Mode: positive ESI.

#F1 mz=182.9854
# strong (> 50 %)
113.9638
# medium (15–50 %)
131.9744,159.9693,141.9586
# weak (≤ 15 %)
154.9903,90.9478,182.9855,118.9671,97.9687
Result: Reads as inorganic or metal-containing ion. (p = 0.80). Elutes at 376 s.

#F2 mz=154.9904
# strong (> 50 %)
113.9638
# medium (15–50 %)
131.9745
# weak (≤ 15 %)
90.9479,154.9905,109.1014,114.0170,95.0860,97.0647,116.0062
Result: Reads as iron adduct ion (FeC4H7N2O+). (p = 0.92). Elutes at 377 s.

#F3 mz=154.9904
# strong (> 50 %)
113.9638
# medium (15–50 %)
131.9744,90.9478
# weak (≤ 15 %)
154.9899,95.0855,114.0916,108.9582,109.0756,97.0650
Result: Reads as iron adduct ion (FeC4H7N2O+). (p = 0.92). Elutes at 383 s.

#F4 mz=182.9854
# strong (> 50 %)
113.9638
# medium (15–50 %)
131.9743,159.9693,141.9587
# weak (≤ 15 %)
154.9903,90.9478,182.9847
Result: Reads as inorganic or metal-containing ion. (p = 0.80). Elutes at 387 s.

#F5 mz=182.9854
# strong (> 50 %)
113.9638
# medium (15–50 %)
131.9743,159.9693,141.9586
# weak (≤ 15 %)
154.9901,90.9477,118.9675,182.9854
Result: Reads as inorganic or metal-containing ion. (p = 0.80). Elutes at 392 s.

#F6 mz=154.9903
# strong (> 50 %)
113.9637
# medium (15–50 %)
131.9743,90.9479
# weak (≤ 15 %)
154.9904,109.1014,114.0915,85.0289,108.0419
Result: Reads as iron adduct ion (FeC4H7N2O+). (p = 0.92). Elutes at 394 s.

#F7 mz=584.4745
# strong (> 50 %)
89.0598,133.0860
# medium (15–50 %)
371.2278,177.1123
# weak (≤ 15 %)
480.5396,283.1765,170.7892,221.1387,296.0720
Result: [M+NH4]+ of C30H62O9; a weak lead is CCCCCCCCCCCCCCOCCOCCOCCOCCOCCOCCOCCOCCO or something close to it. Likely class: Organooxygen compounds. (p = 0.60). Elutes at 395 s.
Assigned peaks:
371.2278 = C16H35O9+
283.1765 = C12H27O7+
177.1123 = C8H17O4+
133.0860 = C6H13O3+
89.0598 = C4H9O2+
Possible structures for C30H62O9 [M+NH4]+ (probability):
60% CCCCCCCCCCCCCCOCCOCCOCCOCCOCCOCCOCCOCCO
40% not listed

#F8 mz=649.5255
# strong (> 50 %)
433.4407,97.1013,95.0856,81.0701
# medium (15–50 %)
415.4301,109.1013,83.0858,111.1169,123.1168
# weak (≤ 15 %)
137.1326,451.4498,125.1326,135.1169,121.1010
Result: Ion C36H73O9+, likely [M+H]+ of C36H72O9; structure open. Likely class: Fatty Acyls. (p = 0.99). Elutes at 397 s.
Assigned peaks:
451.4498 = C30H59O2+
137.1326 = C10H17+
135.1169 = C10H15+
125.1326 = C9H17+
123.1168 = C9H15+
121.1010 = C9H13+
111.1169 = C8H15+
109.1013 = C8H13+
97.1013 = C7H13+
95.0856 = C7H11+
83.0858 = C6H11+
81.0701 = C6H9+
Possible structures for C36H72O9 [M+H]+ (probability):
53% 1-(O-glucopyranosyl)-(1,3R,27S,29R)-triacontanetetrol, CC(O)CC(O)CCCCCCCCCCCCCCCCCCCCCCCC(O)CCOC1OC(CO)C(O)C(O)C1O
47% not listed

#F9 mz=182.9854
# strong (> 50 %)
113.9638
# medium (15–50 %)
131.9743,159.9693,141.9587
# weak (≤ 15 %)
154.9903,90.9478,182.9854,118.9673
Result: Reads as inorganic or metal-containing ion. (p = 0.80). Elutes at 398 s.

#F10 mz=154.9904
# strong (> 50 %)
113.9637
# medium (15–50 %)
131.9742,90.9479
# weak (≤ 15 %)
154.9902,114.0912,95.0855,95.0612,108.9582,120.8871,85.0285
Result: Reads as iron adduct ion (FeC4H7N2O+). (p = 0.92). Elutes at 399 s.

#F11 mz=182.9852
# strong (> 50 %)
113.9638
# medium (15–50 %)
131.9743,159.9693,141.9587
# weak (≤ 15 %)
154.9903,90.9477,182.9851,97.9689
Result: Reads as inorganic or metal-containing ion. (p = 0.80). Elutes at 404 s.

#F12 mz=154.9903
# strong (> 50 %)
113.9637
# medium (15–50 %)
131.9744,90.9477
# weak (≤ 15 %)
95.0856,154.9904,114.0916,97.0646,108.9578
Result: Reads as iron adduct ion (FeC4H7N2O+). (p = 0.92). Elutes at 405 s.

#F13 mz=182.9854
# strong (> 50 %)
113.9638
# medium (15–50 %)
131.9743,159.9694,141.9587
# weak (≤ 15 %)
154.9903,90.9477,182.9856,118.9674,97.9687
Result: Reads as inorganic or metal-containing ion. (p = 0.80). Elutes at 410 s.

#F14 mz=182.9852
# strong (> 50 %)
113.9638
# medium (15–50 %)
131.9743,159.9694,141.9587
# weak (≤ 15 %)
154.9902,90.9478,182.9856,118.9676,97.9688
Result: Reads as inorganic or metal-containing ion. (p = 0.80). Elutes at 416 s.

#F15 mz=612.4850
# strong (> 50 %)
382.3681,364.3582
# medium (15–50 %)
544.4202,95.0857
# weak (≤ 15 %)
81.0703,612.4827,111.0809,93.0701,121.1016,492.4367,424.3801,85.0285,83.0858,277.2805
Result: Tentatively the lipid HexCer 29:1;O2 (C35H67NO8, [M+H-H2O]+). (p = 0.55). Elutes at 417 s.
Assigned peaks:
612.4827 = precursor
544.4202 = C30H58NO7+ (C5H8 lost)
424.3801 = C26H50NO3+
382.3681 = C24H48NO2+
364.3582 = C24H46NO+
121.1016 = C9H13+
111.0809 = C7H11O+
95.0857 = C7H11+
93.0701 = C7H9+
85.0285 = C4H5O2+
83.0858 = C6H11+
81.0703 = C6H9+

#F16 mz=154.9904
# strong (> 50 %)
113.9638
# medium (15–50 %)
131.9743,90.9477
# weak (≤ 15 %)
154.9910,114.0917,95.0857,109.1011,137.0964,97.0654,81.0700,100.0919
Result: Reads as iron adduct ion (FeC4H7N2O+). (p = 0.92). Elutes at 418 s.

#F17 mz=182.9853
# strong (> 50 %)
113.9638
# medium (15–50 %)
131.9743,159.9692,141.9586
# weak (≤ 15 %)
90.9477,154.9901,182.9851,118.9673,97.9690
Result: Reads as inorganic or metal-containing ion. (p = 0.80). Elutes at 421 s.

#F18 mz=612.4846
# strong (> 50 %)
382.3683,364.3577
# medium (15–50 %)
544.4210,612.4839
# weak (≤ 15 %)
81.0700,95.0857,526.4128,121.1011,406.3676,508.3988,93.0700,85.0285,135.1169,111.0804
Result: Tentatively the lipid HexCer 29:1;O2 (C35H67NO8, [M+H-H2O]+). (p = 0.56). Elutes at 422 s.
Assigned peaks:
612.4839 = precursor
544.4210 = C30H58NO7+ (C5H8 lost)
526.4128 = C30H56NO6+ (C5H10O lost)
508.3988 = C30H54NO5+
406.3676 = C26H48NO2+
382.3683 = C24H48NO2+
364.3577 = C24H46NO+
135.1169 = C10H15+
121.1011 = C9H13+
111.0804 = C7H11O+
95.0857 = C7H11+
93.0700 = C7H9+
85.0285 = C4H5O2+
81.0700 = C6H9+

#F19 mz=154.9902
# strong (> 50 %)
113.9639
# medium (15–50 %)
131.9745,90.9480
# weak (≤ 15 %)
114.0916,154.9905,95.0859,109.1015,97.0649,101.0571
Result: Reads as iron adduct ion (FeC4H7N2O+). (p = 0.92). Elutes at 424 s.

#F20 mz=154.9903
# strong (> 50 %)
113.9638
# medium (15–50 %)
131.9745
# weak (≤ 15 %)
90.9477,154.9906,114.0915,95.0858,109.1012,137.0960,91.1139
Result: Reads as iron adduct ion (FeC4H7N2O+). (p = 0.92). Elutes at 429 s.

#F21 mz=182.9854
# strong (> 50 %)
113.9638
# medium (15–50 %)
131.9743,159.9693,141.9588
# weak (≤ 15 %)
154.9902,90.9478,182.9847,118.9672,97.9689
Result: Reads as inorganic or metal-containing ion. (p = 0.80). Elutes at 431 s.

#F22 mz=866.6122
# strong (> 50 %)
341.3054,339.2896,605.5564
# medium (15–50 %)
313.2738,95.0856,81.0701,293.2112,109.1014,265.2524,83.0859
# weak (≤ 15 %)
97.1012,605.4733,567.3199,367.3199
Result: By mass alone: 109.1014 C8H13+, 97.1012 C7H13+, 95.0856 C7H11+, 83.0859 C6H11+, 81.0701 C6H9+. Elutes at 432 s.

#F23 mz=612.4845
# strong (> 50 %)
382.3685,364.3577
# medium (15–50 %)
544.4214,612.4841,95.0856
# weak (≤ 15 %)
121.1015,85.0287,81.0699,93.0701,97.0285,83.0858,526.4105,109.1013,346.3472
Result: Tentatively the lipid HexCer 29:1;O2 (C35H67NO8, [M+H-H2O]+). (p = 0.56). Elutes at 433 s.
Assigned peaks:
612.4841 = precursor
544.4214 = C30H58NO7+ (C5H8 lost)
526.4105 = C30H56NO6+ (C5H10O lost)
382.3685 = C24H48NO2+
364.3577 = C24H46NO+
346.3472 = C24H44N+
121.1015 = C9H13+
109.1013 = C8H13+
97.0285 = C5H5O2+
95.0856 = C7H11+
93.0701 = C7H9+
85.0287 = C4H5O2+
83.0858 = C6H11+
81.0699 = C6H9+

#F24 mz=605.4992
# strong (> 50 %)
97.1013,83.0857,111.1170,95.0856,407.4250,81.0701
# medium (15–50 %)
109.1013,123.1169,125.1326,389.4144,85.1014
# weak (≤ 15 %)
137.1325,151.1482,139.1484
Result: [M+H]+ of C34H68O8; a weak lead is CC(O)CCCCCCCCCCCCCCCCCCCCCCCC(O)CCOC1OC(CO)C(O)C(O)C1O or something close to it. Likely class: Fatty Acyls. (p = 0.55). Elutes at 433 s.
Assigned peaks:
407.4250 = C28H55O+
151.1482 = C11H19+
139.1484 = C10H19+
137.1325 = C10H17+
125.1326 = C9H17+
123.1169 = C9H15+
111.1170 = C8H15+
109.1013 = C8H13+
97.1013 = C7H13+
95.0856 = C7H11+
85.1014 = C6H13+
83.0857 = C6H11+
81.0701 = C6H9+
Possible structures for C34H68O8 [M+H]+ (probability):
55% CC(O)CCCCCCCCCCCCCCCCCCCCCCCC(O)CCOC1OC(CO)C(O)C(O)C1O
3% CC(CCCCCCCCCCCCCCCCCCCCCCCC(O)CCO)OC1OC(CO)C(O)C(O)C1O (in silico)
42% not listed

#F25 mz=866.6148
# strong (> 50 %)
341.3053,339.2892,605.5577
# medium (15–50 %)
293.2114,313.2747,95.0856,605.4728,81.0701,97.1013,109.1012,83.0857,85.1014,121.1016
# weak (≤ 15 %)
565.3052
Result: By mass alone: 121.1016 C9H13+, 109.1012 C8H13+, 97.1013 C7H13+, 95.0856 C7H11+, 85.1014 C6H13+, 83.0857 C6H11+, 81.0701 C6H9+. Elutes at 434 s.

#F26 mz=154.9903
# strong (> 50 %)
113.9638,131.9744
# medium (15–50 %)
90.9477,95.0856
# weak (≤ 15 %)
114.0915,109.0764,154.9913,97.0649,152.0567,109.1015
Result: Reads as iron adduct ion (FeC4H7N2O+). (p = 0.92). Elutes at 435 s.

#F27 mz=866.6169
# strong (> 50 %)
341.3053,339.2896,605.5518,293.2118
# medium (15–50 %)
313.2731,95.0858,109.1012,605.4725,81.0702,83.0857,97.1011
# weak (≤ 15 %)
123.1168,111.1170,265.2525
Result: By mass alone: 123.1168 C9H15+, 111.1170 C8H15+, 109.1012 C8H13+, 97.1011 C7H13+, 95.0858 C7H11+, 83.0857 C6H11+, 81.0702 C6H9+. Elutes at 436 s.

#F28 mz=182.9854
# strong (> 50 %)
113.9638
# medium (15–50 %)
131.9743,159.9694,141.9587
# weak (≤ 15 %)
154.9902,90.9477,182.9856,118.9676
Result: Reads as inorganic or metal-containing ion. (p = 0.80). Elutes at 437 s.

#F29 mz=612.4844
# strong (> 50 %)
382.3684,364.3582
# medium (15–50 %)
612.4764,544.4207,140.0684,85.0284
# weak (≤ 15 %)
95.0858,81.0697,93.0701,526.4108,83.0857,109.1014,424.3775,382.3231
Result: Tentatively the lipid HexCer 29:1;O2 (C35H67NO8, [M+H-H2O]+). (p = 0.54). Elutes at 438 s.
Assigned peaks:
544.4207 = C30H58NO7+ (C5H8 lost)
526.4108 = C30H56NO6+ (C5H10O lost)
424.3775 = C26H50NO3+
382.3684 = C24H48NO2+
364.3582 = C24H46NO+
109.1014 = C8H13+
95.0858 = C7H11+
93.0701 = C7H9+
85.0284 = C4H5O2+
83.0857 = C6H11+
81.0697 = C6H9+

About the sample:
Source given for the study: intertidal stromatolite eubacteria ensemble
Mass spectrometer: Q Exactive
Preparation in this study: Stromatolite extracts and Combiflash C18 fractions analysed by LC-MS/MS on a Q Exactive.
Setting: intertidal pool
Data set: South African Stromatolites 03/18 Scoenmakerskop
